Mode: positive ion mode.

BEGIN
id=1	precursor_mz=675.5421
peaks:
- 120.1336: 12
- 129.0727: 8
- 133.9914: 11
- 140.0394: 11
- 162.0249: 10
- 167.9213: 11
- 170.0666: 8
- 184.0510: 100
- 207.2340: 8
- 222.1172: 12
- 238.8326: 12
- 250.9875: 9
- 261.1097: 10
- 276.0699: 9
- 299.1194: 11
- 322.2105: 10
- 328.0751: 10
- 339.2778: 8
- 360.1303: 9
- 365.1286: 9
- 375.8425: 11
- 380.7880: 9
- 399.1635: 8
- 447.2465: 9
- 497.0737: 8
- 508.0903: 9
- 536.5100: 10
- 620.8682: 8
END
Ranked ion formulas (unconfirmed): C37H76N2O6P+ 0.11. It comes off at 5.4 min.

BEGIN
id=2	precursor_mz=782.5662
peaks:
- 86.0591: 5 C4H8NO+
- 95.0492: 8 C6H7O+
- 124.9696: 5
- 142.0948: 5
- 146.9534: 12
- 149.1073: 4
- 150.8557: 5
- 176.9913: 5 C3H7NaO5P+
- 184.0504: 100
- 184.0799: 5
- 185.0555: 7
- 197.9667: 4
- 212.2180: 5
- 246.1013: 4
- 307.2786: 5
- 308.2916: 5 C18H39NNaO+
- 322.0680: 4
- 329.2142: 5
- 364.2822: 4
- 366.1438: 4
- 389.2965: 12
- 455.8643: 4
- 641.5759: 7
- 675.7649: 5
- 724.4924: 6 C38H72NNaO8P+ loss of C4H10
- 741.1680: 4
- 746.1173: 5
- 782.5585: 5 C42H82NNaO8P+ (precursor)
END
Tentative composition C42H82NNaO8P+. Confidence 0.58. It comes off at 5.5 min.

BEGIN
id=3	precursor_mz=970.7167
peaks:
- 145.0178: 12
- 146.9517: 12
- 184.0485: 33
- 264.2527: 39
- 265.2531: 18
- 274.0783: 15 C7H16NO10+
- 280.2490: 16
- 283.2576: 12
- 305.0729: 13 C8H17O12+
- 563.5535: 13 C41H71+
- 610.5902: 25 C42H76NO+
- 610.6521: 13 C40H84NO2+
- 611.5901: 19
- 612.5964: 20 C38H78NO4+
- 628.5984: 100
- 628.6990: 13
- 629.5984: 56
- 630.6047: 17
- 640.4168: 13 C35H60O10+•
- 647.6056: 12
- 722.6245: 12 C44H84NO6+
- 783.5418: 12
- 795.6913: 12 C52H91O5+
- 817.5742: 13
- 820.5952: 12
- 952.6892: 18 C54H96O13+•
- 953.6912: 23 C54H97O13+ loss of NH3
- 954.7081: 35
END
Likely the lipid Hex2Cer 42:3;O2 (C54H99NO13, [M+H]+). Confidence 0.75. It comes off at 6.1 min.

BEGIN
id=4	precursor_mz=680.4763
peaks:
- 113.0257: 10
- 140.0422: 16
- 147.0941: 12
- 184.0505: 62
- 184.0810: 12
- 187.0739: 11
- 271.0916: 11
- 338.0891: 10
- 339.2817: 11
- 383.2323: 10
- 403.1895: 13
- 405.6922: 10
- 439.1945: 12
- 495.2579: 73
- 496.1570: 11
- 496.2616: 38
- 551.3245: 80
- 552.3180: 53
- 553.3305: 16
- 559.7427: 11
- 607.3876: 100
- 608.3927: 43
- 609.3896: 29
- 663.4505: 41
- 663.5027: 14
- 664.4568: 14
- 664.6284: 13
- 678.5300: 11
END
Tentative composition C42H67NO4P+. This scan alone may not settle the call. It comes off at 6.7 min.

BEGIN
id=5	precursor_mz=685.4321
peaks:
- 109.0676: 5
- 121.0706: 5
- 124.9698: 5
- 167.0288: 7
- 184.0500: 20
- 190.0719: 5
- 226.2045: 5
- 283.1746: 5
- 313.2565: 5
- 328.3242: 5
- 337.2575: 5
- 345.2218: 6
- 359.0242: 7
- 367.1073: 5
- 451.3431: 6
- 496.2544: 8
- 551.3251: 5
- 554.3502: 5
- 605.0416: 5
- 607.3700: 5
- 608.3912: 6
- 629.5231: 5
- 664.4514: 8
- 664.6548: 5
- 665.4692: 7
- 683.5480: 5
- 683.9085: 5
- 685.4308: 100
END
Tentative composition C42H63NaO4P+. Another ion of the same compound would help confirm this. It comes off at 6.8 min.

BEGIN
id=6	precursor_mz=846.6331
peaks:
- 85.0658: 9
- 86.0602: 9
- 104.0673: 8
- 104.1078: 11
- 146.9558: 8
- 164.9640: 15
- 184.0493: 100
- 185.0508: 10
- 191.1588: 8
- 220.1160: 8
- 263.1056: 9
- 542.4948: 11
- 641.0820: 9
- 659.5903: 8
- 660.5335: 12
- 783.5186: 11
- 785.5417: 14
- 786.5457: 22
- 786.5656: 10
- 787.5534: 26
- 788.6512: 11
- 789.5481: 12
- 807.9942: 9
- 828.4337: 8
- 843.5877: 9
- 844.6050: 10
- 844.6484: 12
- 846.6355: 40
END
Fragments with one fitting formula: 104.1078 C5H14NO+, 86.0602 C4H8NO+, 85.0658 C5H9O+. It comes off at 7.2 min.

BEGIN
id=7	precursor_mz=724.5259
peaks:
- 93.0379: 16
- 105.0397: 15
- 110.0416: 15
- 118.0397: 20
- 121.0707: 16
- 124.9697: 16
- 125.9742: 17
- 147.0894: 15
- 157.0776: 21
- 184.0500: 100
- 203.1569: 24
- 251.8389: 17
- 279.2803: 17
- 299.2813: 15
- 299.9455: 15
- 337.2654: 27
- 337.2928: 17
- 357.9471: 14
- 361.2609: 59
- 362.2689: 24 C22H36NO3+
- 363.2707: 17 C26H35O+
- 364.2496: 15 C21H34NO4+
- 384.7751: 15
- 539.7110: 14
- 542.4852: 23
- 583.4999: 28
- 585.5352: 15
- 663.8346: 15
END
Tentatively the lipid PE O-36:5 (C41H74NO7P, [M+H]+). Confidence 0.57. It comes off at 7.9 min.

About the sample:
MS platform: maXis
Study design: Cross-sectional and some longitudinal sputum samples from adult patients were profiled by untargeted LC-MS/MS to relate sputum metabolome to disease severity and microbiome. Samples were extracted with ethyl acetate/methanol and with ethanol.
Run details: method: C18 reversed-phase, positive ESI, maXis qTOF; run type: pooled QC
Project: Cross Sectional CF Sputum Samples
Tags: cystic fibrosis, sputum
Repository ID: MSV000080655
